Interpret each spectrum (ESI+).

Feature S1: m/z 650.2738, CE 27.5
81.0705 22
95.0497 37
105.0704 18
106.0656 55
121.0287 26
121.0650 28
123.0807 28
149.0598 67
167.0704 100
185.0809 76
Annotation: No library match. Ranked ion formulas (unconfirmed): C39H40NO8+ (score 0.08, explains 94%). Fragments with one fitting formula: 123.0807 C8H11O+, 121.0650 C8H9O+, 106.0656 C7H8N+, 105.0704 C8H9+, 95.0497 C6H7O+, 81.0705 C6H9+.

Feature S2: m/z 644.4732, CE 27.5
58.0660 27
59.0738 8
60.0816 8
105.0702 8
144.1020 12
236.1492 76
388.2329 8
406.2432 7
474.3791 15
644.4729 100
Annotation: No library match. No confident formula. Fragments with one fitting formula: 144.1020 C7H14NO2+, 105.0702 C8H9+.

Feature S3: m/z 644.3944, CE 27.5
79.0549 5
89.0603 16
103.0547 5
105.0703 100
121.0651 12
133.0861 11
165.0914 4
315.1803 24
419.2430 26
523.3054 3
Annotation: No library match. No confident formula. Fragments with one fitting formula: 133.0861 C6H13O3+, 121.0651 C8H9O+, 105.0703 C8H9+, 89.0603 C4H9O2+, 79.0549 C6H7+. Commonly read as 89.0603 (polyethylene glycol unit), though other structures fit.

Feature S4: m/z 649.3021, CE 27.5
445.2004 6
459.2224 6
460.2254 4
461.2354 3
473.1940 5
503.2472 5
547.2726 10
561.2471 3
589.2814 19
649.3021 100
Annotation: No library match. No confident formula. Neutral losses: C2H4O2 to 589.2814.

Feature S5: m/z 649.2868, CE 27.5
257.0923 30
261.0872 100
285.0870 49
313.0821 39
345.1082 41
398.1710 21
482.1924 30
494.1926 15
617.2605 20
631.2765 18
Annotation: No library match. Ranked ion formulas (unconfirmed): C34H41N4O9+ (score 0.40, explains 93%). Neutral losses: H2O to 631.2765.

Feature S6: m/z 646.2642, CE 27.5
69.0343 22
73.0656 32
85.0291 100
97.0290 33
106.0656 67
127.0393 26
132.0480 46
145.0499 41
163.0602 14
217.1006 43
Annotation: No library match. No confident formula. Fragments with one fitting formula: 163.0602 C6H11O5+, 145.0499 C6H9O4+, 127.0393 C6H7O3+, 106.0656 C7H8N+, 97.0290 C5H5O2+, 85.0291 C4H5O2+.

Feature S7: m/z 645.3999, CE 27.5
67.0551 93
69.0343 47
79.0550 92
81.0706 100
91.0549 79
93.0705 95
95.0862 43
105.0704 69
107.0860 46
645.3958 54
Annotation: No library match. No confident formula. Fragments with one fitting formula: 107.0860 C8H11+, 105.0704 C8H9+, 95.0862 C7H11+, 93.0705 C7H9+, 91.0549 C7H7+. Commonly read as 91.0549 (benzyl or tropylium), though other structures fit.

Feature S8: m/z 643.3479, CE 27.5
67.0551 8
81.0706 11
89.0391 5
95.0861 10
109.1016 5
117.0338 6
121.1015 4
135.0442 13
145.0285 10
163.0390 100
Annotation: Tentative composition C36H51O10+.
Annotated peaks: 163.0390 = C9H7O3+; 145.0285 = C9H5O2+; 135.0442 = C8H7O2+; 121.1015 = C9H13+; 117.0338 = C8H5O+; 109.1016 = C8H13+; 95.0861 = C7H11+; 89.0391 = C7H5+; 81.0706 = C6H9+; 67.0551 = C5H7+

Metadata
Study organism: Adiantum capillus-veneris
MS platform: Q Exactive
Study: Reference metabolome of Adiantum capillus-veneris, several tissues, redundant spectra removed
